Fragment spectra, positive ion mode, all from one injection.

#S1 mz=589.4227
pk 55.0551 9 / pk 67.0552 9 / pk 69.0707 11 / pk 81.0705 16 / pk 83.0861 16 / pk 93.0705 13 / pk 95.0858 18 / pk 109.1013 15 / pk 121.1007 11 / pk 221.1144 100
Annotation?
Ion formula probably C32H62O7P+. A better scan would help confirm this. Estimated probability 0.69. tR 21.5 min.
Peak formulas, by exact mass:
  55.0551: C4H7+
  67.0552: C5H7+
  69.0707: C5H9+
  81.0705: C6H9+
  83.0861: C6H11+
  93.0705: C7H9+
  95.0858: C7H11+
  109.1013: C8H13+
  121.1007: C9H13+

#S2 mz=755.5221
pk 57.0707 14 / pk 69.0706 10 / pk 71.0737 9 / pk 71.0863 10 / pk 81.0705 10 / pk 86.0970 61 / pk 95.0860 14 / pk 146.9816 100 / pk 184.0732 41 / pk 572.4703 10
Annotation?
Low-mass fragments fit 95.0860 C7H11+, 86.0970 C5H12N+, 81.0705 C6H9+, 71.0863 C5H11+, 69.0706 C5H9+. Formula: undetermined. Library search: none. tR 18.3 min.

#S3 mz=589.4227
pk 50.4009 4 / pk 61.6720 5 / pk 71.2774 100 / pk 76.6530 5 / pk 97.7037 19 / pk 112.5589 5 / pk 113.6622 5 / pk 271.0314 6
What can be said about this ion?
Ion formula probably C32H62O7P+. A better scan would help confirm this. Much of the strong signal is not assigned to this ion. tR 18.7 min.

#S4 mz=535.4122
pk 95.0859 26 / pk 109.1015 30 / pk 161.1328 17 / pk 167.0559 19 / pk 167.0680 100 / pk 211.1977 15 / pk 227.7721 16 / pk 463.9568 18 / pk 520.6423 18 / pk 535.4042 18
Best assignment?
Low-mass fragments fit 161.1328 C12H17+, 109.1015 C8H13+, 95.0859 C7H11+. Formula: undetermined. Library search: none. tR 19.4 min.

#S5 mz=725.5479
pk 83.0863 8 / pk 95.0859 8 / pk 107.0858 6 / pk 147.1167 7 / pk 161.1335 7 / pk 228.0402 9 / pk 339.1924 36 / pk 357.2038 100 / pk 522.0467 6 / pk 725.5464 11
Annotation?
Ion formula probably C47H74NaO4+. tR 21.6 min.

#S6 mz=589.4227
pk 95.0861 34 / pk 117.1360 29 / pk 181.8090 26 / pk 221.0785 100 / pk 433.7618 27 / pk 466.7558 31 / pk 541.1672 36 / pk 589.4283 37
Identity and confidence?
Ion formula probably C32H62O7P+. A better scan would help confirm this. Much of the strong signal is not assigned to this ion. tR 19.4 min.

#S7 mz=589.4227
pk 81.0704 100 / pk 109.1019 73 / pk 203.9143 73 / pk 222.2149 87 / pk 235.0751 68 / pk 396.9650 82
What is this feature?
Ion formula probably C32H62O7P+. A better scan would help confirm this. tR 20.1 min.

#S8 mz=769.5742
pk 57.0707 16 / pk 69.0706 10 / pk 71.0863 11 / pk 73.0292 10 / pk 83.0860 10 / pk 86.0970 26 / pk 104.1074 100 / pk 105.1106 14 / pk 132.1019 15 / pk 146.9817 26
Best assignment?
Low-mass fragments fit 104.1074 C5H14NO+, 86.0970 C5H12N+, 83.0860 C6H11+, 73.0292 C3H5O2+, 71.0863 C5H11+, 69.0706 C5H9+. Often a marker: 104.1074 (choline); isomers are possible. Formula: undetermined. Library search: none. tR 20.7 min.

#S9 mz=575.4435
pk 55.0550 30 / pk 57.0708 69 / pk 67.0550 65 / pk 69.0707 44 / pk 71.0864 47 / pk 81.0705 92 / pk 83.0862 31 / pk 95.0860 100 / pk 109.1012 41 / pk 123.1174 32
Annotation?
Low-mass fragments fit 123.1174 C9H15+, 109.1012 C8H13+, 95.0860 C7H11+, 83.0862 C6H11+, 81.0705 C6H9+. Formula: undetermined. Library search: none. tR 21.0 min.

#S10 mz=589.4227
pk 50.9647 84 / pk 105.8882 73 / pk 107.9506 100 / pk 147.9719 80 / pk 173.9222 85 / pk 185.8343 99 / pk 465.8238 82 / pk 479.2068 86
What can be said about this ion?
Ion formula probably C32H62O7P+. A better scan would help confirm this. Much of the strong signal is not assigned to this ion. tR 18.7 min.

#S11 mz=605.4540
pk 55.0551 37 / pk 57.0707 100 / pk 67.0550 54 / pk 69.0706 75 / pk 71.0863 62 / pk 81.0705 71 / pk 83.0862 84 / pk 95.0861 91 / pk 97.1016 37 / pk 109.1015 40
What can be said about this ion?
A weak lead: PA O-30:1, C33H65O7P, [M+H]+. A better scan would help confirm this. Estimated probability 0.65. tR 19.9 min.
Peak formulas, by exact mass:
  55.0551: C4H7+
  57.0707: C4H9+
  67.0550: C5H7+
  69.0706: C5H9+
  71.0863: C5H11+
  81.0705: C6H9+
  83.0862: C6H11+
  95.0861: C7H11+
  97.1016: C7H13+
  109.1015: C8H13+

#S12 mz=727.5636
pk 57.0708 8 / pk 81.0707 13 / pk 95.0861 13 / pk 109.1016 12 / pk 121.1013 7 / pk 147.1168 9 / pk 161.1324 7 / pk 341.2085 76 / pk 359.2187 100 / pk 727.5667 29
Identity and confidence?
Ion formula probably C47H76NaO4+. tR 21.6 min.

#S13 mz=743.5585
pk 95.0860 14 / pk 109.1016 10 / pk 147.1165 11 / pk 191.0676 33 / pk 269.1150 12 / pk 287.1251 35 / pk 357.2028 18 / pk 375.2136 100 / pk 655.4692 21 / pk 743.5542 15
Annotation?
Ion formula probably C47H76NaO5+. tR 21.3 min.

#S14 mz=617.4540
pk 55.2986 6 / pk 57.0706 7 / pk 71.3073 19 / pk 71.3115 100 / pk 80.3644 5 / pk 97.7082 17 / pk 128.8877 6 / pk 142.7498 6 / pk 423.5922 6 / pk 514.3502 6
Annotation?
Ion formula probably C34H66O7P+. A better scan would help confirm this. Much of the strong signal is not assigned to this ion. tR 20.2 min.

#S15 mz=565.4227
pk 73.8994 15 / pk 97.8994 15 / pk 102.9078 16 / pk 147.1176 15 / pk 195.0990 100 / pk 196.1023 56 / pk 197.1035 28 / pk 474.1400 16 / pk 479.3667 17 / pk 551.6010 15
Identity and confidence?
Low-mass fragments fit 147.1176 C11H15+. Formula: undetermined. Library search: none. tR 21.1 min.

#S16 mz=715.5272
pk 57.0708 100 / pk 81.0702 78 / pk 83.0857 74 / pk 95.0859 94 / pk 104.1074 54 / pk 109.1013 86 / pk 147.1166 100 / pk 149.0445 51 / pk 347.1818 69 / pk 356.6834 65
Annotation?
A weak lead: PA 37:2, C40H75O8P, [M+H]+. Estimated probability 0.53. tR 20.3 min.
Peak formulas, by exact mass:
  57.0708: C4H9+
  81.0702: C6H9+
  83.0857: C6H11+
  95.0859: C7H11+
  109.1013: C8H13+
  147.1166: C11H15+
  149.0445: C5H9O5+

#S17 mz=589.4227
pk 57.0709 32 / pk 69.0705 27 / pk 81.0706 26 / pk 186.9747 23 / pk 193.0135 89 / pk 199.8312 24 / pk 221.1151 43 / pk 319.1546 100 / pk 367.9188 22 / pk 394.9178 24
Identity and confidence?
Ion formula probably C32H62O7P+. A better scan would help confirm this. tR 20.9 min.

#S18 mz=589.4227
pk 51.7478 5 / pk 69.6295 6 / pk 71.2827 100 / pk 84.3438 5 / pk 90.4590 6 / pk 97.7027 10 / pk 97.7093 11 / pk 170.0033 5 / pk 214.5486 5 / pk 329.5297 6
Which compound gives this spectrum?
Ion formula probably C32H62O7P+. A better scan would help confirm this. Much of the strong signal is not assigned to this ion. tR 18.9 min.

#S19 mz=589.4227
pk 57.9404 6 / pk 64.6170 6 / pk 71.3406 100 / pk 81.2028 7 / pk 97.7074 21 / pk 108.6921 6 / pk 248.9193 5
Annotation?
Ion formula probably C32H62O7P+. A better scan would help confirm this. Much of the strong signal is not assigned to this ion. tR 20.6 min.

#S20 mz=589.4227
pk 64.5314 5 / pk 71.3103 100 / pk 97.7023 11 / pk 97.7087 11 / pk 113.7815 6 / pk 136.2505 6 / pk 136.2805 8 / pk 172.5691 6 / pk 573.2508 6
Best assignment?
Ion formula probably C32H62O7P+. A better scan would help confirm this. Much of the strong signal is not assigned to this ion. tR 19.1 min.

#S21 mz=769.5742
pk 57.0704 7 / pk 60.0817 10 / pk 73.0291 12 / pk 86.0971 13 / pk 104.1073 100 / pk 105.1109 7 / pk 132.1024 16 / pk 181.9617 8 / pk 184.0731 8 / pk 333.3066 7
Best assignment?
Low-mass fragments fit 132.1024 C6H14NO2+, 104.1073 C5H14NO+, 86.0971 C5H12N+, 73.0291 C3H5O2+, 57.0704 C4H9+. Often a marker: 104.1073 (choline); isomers are possible. Formula: undetermined. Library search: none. tR 21.1 min.

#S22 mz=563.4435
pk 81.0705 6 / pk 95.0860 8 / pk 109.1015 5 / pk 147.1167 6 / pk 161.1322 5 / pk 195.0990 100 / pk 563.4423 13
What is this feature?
Ion formula probably C36H60NaO3+. Class: Steroids and steroid derivatives. Estimated probability 0.61. tR 21.1 min.
Peak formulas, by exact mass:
  81.0705: C6H9+
  95.0860: C7H11+
  109.1015: C8H13+
  147.1167: C11H15+
  161.1322: C12H17+
  195.0990: C9H16NaO3+
  563.4423: C36H60NaO3+ (precursor)
Structure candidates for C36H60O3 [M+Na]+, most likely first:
  CC(C)CCCC(C)C1CCC2C3CC=C4CC(OC(=O)CCCCCCCC=O)CCC4(C)C3CCC12C 34%
  CC(=O)CCCCCCC(=O)OC1CCC2(C)C(=CCC3C2CCC2(C)C(C(C)CCCC(C)C)CCC32)C1 7%
  not listed 59%

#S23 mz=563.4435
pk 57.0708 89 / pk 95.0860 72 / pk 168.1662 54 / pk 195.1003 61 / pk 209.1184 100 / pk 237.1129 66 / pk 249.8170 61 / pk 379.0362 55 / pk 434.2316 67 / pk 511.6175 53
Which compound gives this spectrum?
Ion formula probably C36H60NaO3+. A better scan would help confirm this. Much of the strong signal is not assigned to this ion. tR 20.6 min.

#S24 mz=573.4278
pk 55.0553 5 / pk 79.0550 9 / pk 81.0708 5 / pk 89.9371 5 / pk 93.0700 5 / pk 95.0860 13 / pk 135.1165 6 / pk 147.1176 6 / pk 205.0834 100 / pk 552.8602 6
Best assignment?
Ion formula probably C37H58NaO3+. Class: Steroids and steroid derivatives. Estimated probability 0.67. tR 20.0 min.
Peak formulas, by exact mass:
  55.0553: C4H7+
  79.0550: C6H7+
  81.0708: C6H9+
  93.0700: C7H9+
  95.0860: C7H11+
  135.1165: C10H15+
  147.1176: C11H15+
  205.0834: C10H14NaO3+

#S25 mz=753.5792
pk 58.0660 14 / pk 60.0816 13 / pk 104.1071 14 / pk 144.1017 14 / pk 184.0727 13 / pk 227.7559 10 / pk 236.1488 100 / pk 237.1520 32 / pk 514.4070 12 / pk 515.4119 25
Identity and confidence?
Low-mass fragments fit 104.1071 C5H14NO+. Formula: undetermined. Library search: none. tR 20.8 min.

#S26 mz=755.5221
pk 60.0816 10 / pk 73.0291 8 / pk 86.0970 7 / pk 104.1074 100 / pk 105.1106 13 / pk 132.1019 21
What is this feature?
Low-mass fragments fit 104.1074 C5H14NO+, 86.0970 C5H12N+, 73.0291 C3H5O2+. Often a marker: 104.1074 (choline); isomers are possible. Formula: undetermined. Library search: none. tR 19.4 min.

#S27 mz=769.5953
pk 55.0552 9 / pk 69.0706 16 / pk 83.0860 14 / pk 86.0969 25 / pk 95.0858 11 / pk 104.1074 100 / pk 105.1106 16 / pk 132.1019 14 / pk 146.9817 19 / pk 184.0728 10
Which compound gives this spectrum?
Low-mass fragments fit 104.1074 C5H14NO+, 95.0858 C7H11+, 86.0969 C5H12N+, 83.0860 C6H11+, 69.0706 C5H9+. Often a marker: 104.1074 (choline); isomers are possible. Formula: undetermined. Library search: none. tR 20.6 min.

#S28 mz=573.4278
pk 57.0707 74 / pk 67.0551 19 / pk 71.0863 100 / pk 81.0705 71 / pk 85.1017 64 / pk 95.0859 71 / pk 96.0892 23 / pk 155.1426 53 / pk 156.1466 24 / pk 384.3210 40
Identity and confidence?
Low-mass fragments fit 95.0859 C7H11+, 85.1017 C6H13+, 81.0705 C6H9+, 71.0863 C5H11+. Formula: undetermined. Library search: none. tR 19.2 min.

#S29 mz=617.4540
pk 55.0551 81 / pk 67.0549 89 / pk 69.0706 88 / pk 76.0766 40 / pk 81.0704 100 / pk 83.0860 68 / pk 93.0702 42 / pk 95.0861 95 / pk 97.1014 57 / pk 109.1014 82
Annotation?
Ion formula probably C34H66O7P+. A better scan would help confirm this. Estimated probability 0.69. tR 21.0 min.
Peak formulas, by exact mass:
  55.0551: C4H7+
  67.0549: C5H7+
  69.0706: C5H9+
  81.0704: C6H9+
  83.0860: C6H11+
  93.0702: C7H9+
  95.0861: C7H11+
  97.1014: C7H13+
  109.1014: C8H13+

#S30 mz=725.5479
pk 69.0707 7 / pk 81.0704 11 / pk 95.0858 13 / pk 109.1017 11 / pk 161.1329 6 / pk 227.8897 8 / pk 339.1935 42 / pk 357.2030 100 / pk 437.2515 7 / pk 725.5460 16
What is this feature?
Low-mass fragments fit 161.1329 C12H17+, 109.1017 C8H13+, 95.0858 C7H11+, 81.0704 C6H9+. Formula: undetermined. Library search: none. tR 21.1 min.

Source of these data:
Organism: Homo sapiens
Instrument: Q Exactive Plus
Study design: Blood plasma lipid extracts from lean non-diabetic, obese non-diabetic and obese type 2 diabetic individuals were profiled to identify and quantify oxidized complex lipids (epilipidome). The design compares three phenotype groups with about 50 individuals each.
Material: blood plasma
Clinical group: lean, no diabetes
Extract: MTBE/methanol
Dataset: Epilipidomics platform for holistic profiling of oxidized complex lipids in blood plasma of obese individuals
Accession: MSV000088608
